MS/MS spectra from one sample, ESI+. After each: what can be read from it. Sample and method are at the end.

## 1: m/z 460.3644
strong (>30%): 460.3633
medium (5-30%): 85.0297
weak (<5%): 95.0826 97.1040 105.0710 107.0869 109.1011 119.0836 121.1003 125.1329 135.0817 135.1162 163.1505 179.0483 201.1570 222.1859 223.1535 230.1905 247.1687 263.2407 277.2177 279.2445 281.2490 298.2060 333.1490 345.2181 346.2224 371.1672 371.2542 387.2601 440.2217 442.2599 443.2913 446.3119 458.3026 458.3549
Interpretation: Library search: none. No formula scored well. By mass alone: 135.0817 C9H11O+, 125.1329 C9H17+, 109.1011 C8H13+, 105.0710 C8H9+. RT = 5.6 min

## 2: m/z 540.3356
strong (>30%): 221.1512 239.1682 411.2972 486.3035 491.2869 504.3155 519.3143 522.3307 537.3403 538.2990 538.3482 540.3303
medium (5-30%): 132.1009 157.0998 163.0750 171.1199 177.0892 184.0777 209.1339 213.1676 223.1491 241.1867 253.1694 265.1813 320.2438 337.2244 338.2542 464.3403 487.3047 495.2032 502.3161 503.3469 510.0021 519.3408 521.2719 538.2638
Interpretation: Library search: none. No formula scored well. Precursor loses 2 H2O to 504.3155, 3 H2O to 486.3035. RT = 5.8 min

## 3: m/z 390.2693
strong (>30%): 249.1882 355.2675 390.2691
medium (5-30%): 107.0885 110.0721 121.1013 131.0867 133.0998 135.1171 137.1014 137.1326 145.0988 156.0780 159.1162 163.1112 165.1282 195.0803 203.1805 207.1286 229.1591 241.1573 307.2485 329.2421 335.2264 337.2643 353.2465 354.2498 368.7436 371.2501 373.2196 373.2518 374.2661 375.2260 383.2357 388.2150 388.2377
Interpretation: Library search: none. No formula scored well. Precursor loses 2 H2O to 354.2498. By mass alone: 165.1282 C11H17O+, 137.1326 C10H17+, 135.1171 C10H15+, 131.0867 C10H11+, 121.1013 C9H13+. RT = 6.2 min

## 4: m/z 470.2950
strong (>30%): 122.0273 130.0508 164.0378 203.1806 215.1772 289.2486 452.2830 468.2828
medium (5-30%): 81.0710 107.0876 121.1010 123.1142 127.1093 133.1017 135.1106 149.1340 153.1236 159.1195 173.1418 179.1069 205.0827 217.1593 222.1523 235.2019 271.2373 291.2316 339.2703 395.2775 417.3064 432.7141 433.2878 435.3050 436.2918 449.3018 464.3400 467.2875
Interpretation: Ion formula probably C25H44NO5S+. RT = 6.4 min

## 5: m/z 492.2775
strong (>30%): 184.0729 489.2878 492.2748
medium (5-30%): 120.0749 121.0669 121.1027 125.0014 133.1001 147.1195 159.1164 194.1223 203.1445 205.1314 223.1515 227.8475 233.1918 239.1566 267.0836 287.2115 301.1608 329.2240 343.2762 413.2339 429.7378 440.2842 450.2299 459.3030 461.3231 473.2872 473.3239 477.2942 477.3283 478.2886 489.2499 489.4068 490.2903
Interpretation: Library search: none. No formula scored well. Precursor loses C3H6 to 450.2299. RT = 6.4 min

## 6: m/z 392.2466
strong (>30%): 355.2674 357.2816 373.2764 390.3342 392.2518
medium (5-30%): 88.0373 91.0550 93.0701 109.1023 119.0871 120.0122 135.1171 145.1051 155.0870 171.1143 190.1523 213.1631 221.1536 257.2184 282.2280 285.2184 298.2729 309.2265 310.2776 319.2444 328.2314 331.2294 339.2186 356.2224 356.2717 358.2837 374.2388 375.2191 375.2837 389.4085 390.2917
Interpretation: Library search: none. No formula scored well. By mass alone: 135.1171 C10H15+, 109.1023 C8H13+, 93.0701 C7H9+, 91.0550 C7H7+. RT = 6.4 min

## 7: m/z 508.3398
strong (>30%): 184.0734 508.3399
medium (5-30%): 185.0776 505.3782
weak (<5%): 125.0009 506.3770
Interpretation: Likely the lipid LPC 17:1 (C25H50NO7P, [M+H]+). RT = 7.3 min.
Annotated peaks: 125.0009 C2H6O4P+ | 184.0734 C5H15NO4P+ | 508.3399 C25H51NO7P+ (precursor)

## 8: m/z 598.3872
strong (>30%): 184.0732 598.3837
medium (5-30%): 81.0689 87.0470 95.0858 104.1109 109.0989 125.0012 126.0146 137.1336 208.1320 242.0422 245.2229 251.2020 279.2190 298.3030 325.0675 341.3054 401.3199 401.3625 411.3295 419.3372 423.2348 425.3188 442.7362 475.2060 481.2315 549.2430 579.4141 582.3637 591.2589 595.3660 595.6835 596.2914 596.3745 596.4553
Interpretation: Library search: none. No formula scored well. By mass alone: 137.1336 C10H17+, 95.0858 C7H11+. RT = 8.3 min

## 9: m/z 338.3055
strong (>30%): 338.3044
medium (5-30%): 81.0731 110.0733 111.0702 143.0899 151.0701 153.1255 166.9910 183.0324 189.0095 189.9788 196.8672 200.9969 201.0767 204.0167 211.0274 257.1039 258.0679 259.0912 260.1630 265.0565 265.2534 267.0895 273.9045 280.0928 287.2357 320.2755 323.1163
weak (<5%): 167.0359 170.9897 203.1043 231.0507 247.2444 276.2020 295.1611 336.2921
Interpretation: Ion formula probably C21H40NO2+. RT = 10.0 min

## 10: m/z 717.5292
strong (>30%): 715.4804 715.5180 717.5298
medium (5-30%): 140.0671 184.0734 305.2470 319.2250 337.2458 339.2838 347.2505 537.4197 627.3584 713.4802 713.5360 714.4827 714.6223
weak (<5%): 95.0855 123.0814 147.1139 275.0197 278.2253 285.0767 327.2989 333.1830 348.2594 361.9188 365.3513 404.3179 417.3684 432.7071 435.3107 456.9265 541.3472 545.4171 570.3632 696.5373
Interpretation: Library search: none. No formula scored well. By mass alone: 123.0814 C8H11O+, 95.0855 C7H11+. RT = 11.3 min

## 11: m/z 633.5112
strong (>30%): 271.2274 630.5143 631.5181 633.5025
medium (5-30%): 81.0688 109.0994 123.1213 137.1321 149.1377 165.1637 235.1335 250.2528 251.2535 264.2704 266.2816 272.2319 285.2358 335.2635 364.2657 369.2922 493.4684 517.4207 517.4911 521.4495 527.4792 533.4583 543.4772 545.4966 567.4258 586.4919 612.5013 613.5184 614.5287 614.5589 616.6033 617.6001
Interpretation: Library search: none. No formula scored well. By mass alone: 165.1637 C12H21+, 137.1321 C10H17+. RT = 13.0 min

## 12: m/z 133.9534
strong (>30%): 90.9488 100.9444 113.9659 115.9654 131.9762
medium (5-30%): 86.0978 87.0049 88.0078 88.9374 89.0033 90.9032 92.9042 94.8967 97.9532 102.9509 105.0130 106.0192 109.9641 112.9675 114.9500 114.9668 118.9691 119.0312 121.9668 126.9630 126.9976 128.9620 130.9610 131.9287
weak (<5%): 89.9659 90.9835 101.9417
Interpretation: Reads as inorganic or metal-containing ion. RT = 15.0 min

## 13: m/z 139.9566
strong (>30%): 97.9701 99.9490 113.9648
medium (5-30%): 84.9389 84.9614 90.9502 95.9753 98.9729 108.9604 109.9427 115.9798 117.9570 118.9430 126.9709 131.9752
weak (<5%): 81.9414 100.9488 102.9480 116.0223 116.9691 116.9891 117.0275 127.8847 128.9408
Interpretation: Reads as inorganic or metal-containing ion. RT = 15.0 min

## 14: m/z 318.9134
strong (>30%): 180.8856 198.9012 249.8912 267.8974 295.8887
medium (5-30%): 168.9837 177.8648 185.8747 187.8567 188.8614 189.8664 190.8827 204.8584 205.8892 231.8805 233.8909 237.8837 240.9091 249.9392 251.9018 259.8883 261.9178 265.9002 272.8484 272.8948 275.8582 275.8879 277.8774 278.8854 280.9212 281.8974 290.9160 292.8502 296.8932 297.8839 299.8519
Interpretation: Reads as inorganic or metal-containing ion. RT = 15.0 min

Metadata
Species: Mus musculus
Mass spectrometer: maXis
Preparation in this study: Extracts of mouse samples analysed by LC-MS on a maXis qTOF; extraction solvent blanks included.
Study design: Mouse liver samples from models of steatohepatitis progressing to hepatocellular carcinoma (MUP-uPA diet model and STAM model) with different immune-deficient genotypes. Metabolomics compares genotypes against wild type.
Sample: model: MUP-uPA; genotype: wild type
Dataset: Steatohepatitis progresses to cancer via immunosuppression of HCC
